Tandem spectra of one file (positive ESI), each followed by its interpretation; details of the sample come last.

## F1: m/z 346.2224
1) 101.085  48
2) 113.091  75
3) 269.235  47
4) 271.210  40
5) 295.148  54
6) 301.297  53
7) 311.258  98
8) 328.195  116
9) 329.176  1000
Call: Composition C17H32NO6+; not identified further. This scan alone may not settle the call. Much of the strong signal is not assigned to this ion. It comes off at 83 s.

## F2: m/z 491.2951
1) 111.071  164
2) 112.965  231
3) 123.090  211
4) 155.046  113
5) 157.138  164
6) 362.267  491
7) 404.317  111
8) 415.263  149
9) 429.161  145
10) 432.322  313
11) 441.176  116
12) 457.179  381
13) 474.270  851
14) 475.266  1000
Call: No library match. No confident formula. Precursor loses NH3 to 474.270. It comes off at 85 s.

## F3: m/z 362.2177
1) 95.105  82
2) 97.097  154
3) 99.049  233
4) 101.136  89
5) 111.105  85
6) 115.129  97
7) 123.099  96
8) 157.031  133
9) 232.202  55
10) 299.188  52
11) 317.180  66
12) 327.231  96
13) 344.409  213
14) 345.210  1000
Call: Composition C17H32NO7+; not identified further. This scan alone may not settle the call. Much of the strong signal is not assigned to this ion. It comes off at 89 s.

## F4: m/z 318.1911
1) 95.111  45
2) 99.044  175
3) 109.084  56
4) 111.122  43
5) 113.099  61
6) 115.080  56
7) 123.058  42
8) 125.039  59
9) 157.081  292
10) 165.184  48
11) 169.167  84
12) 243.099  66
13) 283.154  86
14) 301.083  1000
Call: Composition C15H28NO6+; not identified further. This scan alone may not settle the call. Much of the strong signal is not assigned to this ion. It comes off at 90 s.

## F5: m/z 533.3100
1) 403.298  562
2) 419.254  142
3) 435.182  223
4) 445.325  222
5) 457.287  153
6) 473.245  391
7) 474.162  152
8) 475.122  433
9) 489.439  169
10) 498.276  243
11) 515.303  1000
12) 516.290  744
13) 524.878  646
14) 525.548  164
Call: Best ion formula, uncertain: C30H45O8+. This scan alone may not settle the call. It comes off at 93 s.

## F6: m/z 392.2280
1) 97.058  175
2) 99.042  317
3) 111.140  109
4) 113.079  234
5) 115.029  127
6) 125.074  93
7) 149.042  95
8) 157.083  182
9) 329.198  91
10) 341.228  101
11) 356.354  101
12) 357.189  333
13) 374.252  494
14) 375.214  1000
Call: Best ion formula, uncertain: C19H30N5O4+. This scan alone may not settle the call. It comes off at 102 s.

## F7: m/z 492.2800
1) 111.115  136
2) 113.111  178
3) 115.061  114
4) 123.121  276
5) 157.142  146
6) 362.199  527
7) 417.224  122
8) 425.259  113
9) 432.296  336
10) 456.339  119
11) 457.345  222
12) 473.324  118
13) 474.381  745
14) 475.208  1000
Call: Composition C23H42NO10+; not identified further. This scan alone may not settle the call. It comes off at 108 s.

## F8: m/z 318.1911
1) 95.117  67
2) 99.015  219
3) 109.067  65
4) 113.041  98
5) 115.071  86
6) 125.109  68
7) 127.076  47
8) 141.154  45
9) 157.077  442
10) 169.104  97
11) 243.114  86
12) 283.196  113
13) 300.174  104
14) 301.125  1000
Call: Composition C15H28NO6+; not identified further. This scan alone may not settle the call. Much of the strong signal is not assigned to this ion. It comes off at 111 s.

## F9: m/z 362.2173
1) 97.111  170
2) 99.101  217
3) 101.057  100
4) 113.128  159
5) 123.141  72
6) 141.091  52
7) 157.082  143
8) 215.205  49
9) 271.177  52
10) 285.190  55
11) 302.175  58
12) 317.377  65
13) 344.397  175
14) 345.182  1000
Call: Composition C17H32NO7+; not identified further. This scan alone may not settle the call. Much of the strong signal is not assigned to this ion. It comes off at 121 s.

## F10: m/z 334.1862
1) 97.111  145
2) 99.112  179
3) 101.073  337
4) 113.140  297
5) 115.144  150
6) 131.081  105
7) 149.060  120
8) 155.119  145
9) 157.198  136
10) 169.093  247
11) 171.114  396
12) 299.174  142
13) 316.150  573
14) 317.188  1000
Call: Best ion formula, uncertain: C15H28NO7+. This scan alone may not settle the call. Much of the strong signal is not assigned to this ion. It comes off at 122 s.

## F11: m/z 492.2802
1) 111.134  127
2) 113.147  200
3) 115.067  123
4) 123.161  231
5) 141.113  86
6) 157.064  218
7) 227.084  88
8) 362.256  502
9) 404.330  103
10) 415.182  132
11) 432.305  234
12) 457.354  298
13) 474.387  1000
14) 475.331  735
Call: Composition C23H42NO10+; not identified further. This scan alone may not settle the call. It comes off at 130 s.

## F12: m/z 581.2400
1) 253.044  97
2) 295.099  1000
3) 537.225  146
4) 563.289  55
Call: Best ion formula, uncertain: C33H33N4O6+. Likely class: Tetrapyrroles and derivatives. This scan alone may not settle the call. It comes off at 144 s.
Peaks: m/z 537.225 C32H31N3O5+•

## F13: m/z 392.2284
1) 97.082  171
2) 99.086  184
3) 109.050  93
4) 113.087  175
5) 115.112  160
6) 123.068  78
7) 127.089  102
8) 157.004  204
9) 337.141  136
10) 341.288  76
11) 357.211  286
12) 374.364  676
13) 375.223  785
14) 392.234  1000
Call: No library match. No confident formula. Fragments with one fitting formula: 115.112 C7H15O+. It comes off at 145 s.

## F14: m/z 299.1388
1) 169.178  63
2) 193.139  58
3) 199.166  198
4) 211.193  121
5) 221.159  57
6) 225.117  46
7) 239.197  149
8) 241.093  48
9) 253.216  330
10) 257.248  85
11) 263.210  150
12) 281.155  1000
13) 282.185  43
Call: Best ion formula, uncertain: C17H19N2O3+. This scan alone may not settle the call. It comes off at 149 s.

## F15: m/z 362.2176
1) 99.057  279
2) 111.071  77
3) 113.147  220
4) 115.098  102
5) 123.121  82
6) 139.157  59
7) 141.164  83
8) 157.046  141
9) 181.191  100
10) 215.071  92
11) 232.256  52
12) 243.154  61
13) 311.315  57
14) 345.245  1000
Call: Composition C17H32NO7+; not identified further. This scan alone may not settle the call. Much of the strong signal is not assigned to this ion. It comes off at 151 s.

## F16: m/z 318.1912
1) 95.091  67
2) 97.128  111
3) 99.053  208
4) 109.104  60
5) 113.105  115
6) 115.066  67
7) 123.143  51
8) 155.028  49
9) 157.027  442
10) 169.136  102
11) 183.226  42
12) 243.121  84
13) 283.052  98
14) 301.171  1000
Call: Composition C15H28NO6+; not identified further. This scan alone may not settle the call. Much of the strong signal is not assigned to this ion. It comes off at 152 s.

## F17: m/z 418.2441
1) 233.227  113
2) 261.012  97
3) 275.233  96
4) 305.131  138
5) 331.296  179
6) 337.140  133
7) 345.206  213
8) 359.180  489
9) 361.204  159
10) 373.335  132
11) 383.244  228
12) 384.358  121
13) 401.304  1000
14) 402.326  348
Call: Best ion formula, uncertain: C20H36NO8+. This scan alone may not settle the call. Much of the strong signal is not assigned to this ion. It comes off at 154 s.

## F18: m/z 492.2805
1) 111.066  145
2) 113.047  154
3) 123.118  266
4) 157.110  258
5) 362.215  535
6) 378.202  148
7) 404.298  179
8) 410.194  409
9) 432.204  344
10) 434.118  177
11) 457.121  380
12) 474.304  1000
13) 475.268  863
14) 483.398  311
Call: Best ion formula, uncertain: C23H42NO10+. This scan alone may not settle the call. It comes off at 159 s.

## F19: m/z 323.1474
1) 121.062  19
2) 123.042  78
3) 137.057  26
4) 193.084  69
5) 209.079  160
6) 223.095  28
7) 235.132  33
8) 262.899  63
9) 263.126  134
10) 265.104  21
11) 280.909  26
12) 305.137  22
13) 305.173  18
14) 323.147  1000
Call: Ion C15H24NaO6+, likely [M+Na]+ of C15H24O6; structure open. It comes off at 161 s.
Peaks: m/z 323.147 C15H24NaO6+ (precursor) | m/z 305.137 C15H22NaO5+ | m/z 265.104 C12H18NaO5+ | m/z 263.126 C13H20NaO4+ | m/z 235.132 C12H20NaO3+ | m/z 223.095 C10H16NaO4+ | m/z 209.079 C9H14NaO4+ | m/z 193.084 C9H14NaO3+ | m/z 137.057 C6H10NaO2+ | m/z 123.042 C5H8NaO2+ | m/z 121.062 C6H10NaO+

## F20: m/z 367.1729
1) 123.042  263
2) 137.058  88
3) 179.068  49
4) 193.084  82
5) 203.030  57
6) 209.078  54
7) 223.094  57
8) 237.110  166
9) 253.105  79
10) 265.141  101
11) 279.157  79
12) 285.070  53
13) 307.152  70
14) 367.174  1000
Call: Ion C17H28NaO7+, likely [M+Na]+ of C17H28O7; structure open. It comes off at 161 s.
Peaks: m/z 367.174 C17H28NaO7+ (precursor) | m/z 307.152 C15H24NaO5+ | m/z 279.157 C14H24NaO4+ | m/z 265.141 C13H22NaO4+ | m/z 253.105 C11H18NaO5+ | m/z 237.110 C11H18NaO4+ | m/z 223.094 C10H16NaO4+ | m/z 209.078 C9H14NaO4+ | m/z 193.084 C9H14NaO3+ | m/z 179.068 C8H12NaO3+ | m/z 137.058 C6H10NaO2+ | m/z 123.042 C5H8NaO2+

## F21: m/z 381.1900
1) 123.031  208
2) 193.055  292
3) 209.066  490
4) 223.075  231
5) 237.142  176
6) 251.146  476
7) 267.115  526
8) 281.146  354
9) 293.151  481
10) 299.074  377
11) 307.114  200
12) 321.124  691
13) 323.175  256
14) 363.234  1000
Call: Best ion formula, uncertain: C18H30NaO7+. This scan alone may not settle the call. It comes off at 167 s.

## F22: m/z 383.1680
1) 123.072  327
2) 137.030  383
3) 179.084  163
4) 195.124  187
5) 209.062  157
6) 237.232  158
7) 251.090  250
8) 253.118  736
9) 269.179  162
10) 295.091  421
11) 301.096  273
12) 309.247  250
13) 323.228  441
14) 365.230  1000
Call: Best ion formula, uncertain: C17H28NaO8+. This scan alone may not settle the call. It comes off at 169 s.

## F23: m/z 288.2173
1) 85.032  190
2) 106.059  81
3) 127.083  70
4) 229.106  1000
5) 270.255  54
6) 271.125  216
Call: Best ion formula, uncertain: C15H30NO4+. This scan alone may not settle the call. It comes off at 176 s.

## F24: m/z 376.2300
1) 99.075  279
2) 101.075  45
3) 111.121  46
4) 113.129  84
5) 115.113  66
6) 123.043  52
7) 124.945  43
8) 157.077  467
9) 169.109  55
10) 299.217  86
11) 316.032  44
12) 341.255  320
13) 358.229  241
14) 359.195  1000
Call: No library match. No confident formula. Fragments with one fitting formula: 169.109 C7H13N4O+, 157.077 C10H9N2+. It comes off at 178 s.

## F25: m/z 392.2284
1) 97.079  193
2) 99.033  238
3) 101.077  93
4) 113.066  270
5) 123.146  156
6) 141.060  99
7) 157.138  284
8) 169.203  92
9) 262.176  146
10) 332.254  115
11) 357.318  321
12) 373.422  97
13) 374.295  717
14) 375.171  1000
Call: Best ion formula, uncertain: C19H30N5O4+. This scan alone may not settle the call. Much of the strong signal is not assigned to this ion. It comes off at 181 s.

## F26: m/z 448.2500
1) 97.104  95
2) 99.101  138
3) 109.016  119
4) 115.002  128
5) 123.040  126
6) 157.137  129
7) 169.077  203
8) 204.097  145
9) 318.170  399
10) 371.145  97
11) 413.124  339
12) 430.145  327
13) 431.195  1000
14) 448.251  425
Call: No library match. No confident formula. Fragments with one fitting formula: 115.002 C4H3O4+. It comes off at 181 s.

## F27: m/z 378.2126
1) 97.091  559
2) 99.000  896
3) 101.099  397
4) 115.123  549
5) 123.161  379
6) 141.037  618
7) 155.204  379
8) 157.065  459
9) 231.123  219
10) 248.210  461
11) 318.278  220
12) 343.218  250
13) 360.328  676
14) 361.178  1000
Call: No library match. No confident formula. Fragments with one fitting formula: 115.123 C6H15N2+. It comes off at 183 s.

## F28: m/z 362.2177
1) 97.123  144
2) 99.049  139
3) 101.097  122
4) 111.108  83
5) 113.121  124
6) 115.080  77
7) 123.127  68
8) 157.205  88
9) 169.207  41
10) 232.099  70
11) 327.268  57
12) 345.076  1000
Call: Best ion formula, uncertain: C17H32NO7+. This scan alone may not settle the call. Much of the strong signal is not assigned to this ion. It comes off at 184 s.

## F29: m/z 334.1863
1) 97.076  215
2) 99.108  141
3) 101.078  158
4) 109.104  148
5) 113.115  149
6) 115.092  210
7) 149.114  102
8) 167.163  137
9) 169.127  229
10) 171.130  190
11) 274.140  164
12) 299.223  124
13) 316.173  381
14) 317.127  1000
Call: Composition C15H28NO7+; not identified further. This scan alone may not settle the call. Much of the strong signal is not assigned to this ion. It comes off at 184 s.

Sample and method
Organism: Homo sapiens
Instrument: LTQ Velos ETD
Study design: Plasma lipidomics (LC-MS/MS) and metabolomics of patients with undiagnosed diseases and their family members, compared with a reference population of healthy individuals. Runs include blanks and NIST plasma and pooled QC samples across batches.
Material: blood plasma
Method: LC-MS/MS lipidomics, positive mode
Clinical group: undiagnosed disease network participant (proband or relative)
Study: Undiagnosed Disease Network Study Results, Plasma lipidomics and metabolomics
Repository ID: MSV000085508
